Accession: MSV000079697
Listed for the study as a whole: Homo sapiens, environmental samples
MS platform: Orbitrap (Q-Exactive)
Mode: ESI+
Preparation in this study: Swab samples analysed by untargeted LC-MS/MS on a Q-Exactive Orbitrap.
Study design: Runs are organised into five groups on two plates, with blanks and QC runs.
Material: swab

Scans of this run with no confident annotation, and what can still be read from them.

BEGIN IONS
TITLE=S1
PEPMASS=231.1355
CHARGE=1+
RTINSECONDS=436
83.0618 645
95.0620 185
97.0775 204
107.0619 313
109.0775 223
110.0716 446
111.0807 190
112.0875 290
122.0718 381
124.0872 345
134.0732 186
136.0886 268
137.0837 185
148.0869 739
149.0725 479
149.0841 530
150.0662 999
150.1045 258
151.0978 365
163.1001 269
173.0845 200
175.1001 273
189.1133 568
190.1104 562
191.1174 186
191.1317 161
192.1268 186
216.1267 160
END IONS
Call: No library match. No confident formula. Small ions: 151.0978 C7H11N4+, 148.0869 C8H10N3+, 124.0872 C6H10N3+, 122.0718 C6H8N3+, 111.0807 C7H11O+, 110.0716 C5H8N3+.

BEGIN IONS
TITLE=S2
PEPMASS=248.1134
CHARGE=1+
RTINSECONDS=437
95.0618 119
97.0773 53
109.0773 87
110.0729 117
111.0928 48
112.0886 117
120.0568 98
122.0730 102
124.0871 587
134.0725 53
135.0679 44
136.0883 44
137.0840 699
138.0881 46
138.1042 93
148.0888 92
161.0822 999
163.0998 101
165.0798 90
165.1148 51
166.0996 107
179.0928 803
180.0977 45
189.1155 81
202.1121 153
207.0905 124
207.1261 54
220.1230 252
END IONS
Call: Ion formula probably C11H14N5O2+.
Peak assignments: m/z 179.0928 C8H11N4O+ | m/z 165.1148 C8H13N4+ | m/z 161.0822 C8H9N4+ | m/z 137.0840 C8H11NO+• | m/z 124.0871 C6H10N3+ | m/z 122.0730 C8H10O+• | m/z 111.0928 C6H11N2+ | m/z 109.0773 C6H9N2+

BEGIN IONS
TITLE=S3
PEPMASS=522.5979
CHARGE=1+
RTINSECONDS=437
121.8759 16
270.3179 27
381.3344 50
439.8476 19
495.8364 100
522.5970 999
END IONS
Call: Ion formula probably C36H76N+. This scan alone may not settle the call.

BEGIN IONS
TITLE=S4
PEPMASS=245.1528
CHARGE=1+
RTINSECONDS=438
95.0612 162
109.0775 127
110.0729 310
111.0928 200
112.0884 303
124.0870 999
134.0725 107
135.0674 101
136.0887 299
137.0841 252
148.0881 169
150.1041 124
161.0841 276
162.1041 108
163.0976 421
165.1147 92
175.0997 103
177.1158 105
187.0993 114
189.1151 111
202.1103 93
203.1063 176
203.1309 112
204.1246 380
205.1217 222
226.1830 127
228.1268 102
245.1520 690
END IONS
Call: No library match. No confident formula. Mass differences fit NH3 to 228.1268, C3H6 to 203.1063. Small ions: 124.0870 C6H10N3+.

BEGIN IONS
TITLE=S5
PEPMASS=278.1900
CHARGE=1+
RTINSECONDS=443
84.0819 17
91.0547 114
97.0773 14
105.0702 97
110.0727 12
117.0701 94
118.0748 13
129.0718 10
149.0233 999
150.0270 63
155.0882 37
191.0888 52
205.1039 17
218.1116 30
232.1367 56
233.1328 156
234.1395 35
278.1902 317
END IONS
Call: The ion is C20H24N+. Some main peaks are unassigned, so the spectrum may be mixed.

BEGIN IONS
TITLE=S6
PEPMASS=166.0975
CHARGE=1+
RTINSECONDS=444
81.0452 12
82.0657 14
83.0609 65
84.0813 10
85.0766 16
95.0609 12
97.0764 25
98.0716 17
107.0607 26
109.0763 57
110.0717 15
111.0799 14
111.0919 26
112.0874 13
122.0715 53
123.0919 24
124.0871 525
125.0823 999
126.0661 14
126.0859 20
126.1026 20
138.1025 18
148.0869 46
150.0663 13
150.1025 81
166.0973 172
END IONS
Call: The ion is C8H12N3O+. This scan alone may not settle the call.

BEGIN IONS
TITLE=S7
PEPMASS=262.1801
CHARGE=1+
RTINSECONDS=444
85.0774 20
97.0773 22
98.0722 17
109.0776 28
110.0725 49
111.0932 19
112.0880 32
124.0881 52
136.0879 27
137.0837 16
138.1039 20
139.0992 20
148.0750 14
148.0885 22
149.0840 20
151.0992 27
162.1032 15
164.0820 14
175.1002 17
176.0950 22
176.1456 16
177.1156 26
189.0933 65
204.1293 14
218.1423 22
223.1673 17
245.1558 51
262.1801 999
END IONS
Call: Ion formula probably C16H24NO2+.
Peak assignments: m/z 262.1801 precursor | m/z 177.1156 C11H15NO+• | m/z 175.1002 C11H13NO+• | m/z 151.0992 C9H13NO+• | m/z 149.0840 C9H11NO+• | m/z 148.0885 C10H12O+• | m/z 148.0750 C9H10NO+ | m/z 137.0837 C8H11NO+• | m/z 136.0879 C9H12O+•

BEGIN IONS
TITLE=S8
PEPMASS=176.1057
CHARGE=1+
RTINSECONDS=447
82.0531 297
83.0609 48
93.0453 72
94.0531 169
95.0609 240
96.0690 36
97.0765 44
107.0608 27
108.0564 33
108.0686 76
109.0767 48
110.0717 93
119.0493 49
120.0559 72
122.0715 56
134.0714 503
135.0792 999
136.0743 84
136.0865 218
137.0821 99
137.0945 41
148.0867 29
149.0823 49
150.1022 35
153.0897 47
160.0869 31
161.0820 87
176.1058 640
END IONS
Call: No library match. No confident formula. Small ions: 137.0821 C6H9N4+, 134.0714 C7H8N3+, 122.0715 C6H8N3+, 120.0559 C6H6N3+, 110.0717 C5H8N3+.

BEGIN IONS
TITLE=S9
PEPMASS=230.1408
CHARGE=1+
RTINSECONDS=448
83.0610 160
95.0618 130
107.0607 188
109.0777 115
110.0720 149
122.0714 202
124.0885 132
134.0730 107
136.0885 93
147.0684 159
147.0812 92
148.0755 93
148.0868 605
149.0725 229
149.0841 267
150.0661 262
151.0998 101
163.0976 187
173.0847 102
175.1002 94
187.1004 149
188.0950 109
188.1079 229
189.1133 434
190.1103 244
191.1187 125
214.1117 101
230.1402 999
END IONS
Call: Ion formula probably C12H16N5+. Another ion of the same compound would help confirm this.

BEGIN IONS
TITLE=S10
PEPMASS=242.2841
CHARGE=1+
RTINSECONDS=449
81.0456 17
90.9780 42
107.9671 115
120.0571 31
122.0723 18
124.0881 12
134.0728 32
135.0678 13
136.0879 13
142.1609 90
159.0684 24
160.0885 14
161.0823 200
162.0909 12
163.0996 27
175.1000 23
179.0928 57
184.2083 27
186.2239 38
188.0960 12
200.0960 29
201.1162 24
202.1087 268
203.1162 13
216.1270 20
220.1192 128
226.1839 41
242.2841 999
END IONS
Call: Ion formula probably C16H36N+.

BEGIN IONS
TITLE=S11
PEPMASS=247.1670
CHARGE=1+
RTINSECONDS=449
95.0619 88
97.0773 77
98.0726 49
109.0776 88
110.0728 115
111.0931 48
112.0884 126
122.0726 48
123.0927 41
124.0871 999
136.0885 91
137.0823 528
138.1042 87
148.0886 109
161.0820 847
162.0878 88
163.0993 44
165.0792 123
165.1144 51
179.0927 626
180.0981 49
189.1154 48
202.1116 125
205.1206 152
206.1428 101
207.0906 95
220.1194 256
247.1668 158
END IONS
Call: Ion formula probably C12H19N6+. Another ion of the same compound would help confirm this.
Peak assignments: m/z 247.1668 precursor | m/z 205.1206 C9H13N6+ | m/z 165.1144 C8H13N4+ | m/z 161.0820 C8H9N4+ | m/z 137.0823 C6H9N4+ | m/z 124.0871 C6H10N3+

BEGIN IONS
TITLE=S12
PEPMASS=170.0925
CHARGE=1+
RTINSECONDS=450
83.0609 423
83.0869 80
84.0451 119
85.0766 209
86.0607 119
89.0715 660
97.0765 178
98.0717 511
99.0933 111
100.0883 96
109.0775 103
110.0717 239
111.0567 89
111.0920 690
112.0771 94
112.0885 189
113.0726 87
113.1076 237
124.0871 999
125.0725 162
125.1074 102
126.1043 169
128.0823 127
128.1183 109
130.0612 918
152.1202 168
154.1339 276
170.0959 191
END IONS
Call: C7H12N3O2+; most likely C7H11N3O2 as [M+H]+. No structure assigned.
Peak assignments: m/z 130.0612 C4H8N3O2+ | m/z 128.0823 C5H10N3O+ | m/z 124.0871 C6H10N3+ | m/z 111.0920 C6H11N2+ | m/z 110.0717 C5H8N3+ | m/z 98.0717 C4H8N3+ | m/z 97.0765 C5H9N2+ | m/z 89.0715 C3H9N2O+ | m/z 86.0607 C4H8NO+ | m/z 85.0766 C4H9N2+ | m/z 84.0451 C4H6NO+ | m/z 83.0609 C4H7N2+

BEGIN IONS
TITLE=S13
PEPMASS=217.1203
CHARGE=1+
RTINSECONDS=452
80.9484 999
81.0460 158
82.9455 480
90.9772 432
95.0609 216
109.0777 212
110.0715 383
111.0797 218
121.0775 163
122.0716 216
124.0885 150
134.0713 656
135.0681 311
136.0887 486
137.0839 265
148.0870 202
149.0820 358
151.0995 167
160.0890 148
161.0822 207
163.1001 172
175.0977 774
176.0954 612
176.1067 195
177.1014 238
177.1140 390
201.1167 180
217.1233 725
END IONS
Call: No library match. No confident formula. Small ions: 161.0822 C8H9N4+, 148.0870 C8H10N3+, 134.0713 C7H8N3+, 122.0716 C6H8N3+, 110.0715 C5H8N3+, 95.0609 C5H7N2+.

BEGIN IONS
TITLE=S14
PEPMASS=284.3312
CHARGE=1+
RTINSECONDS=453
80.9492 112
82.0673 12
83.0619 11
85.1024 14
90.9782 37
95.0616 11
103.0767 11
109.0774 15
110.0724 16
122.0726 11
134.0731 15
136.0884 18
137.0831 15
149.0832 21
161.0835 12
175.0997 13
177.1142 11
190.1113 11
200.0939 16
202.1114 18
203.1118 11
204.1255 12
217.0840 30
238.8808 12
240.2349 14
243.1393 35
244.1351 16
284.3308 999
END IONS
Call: The ion is C19H42N+. This scan alone may not settle the call.

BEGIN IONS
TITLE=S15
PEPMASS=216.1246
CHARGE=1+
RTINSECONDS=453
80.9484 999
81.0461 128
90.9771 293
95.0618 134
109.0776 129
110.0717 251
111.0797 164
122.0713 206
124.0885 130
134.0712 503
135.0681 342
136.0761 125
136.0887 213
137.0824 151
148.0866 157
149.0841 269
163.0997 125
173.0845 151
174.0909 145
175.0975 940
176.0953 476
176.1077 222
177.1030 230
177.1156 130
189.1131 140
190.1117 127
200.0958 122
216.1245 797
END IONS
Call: The ion is C11H14N5+. This scan alone may not settle the call. Some main peaks are unassigned, so the spectrum may be mixed.
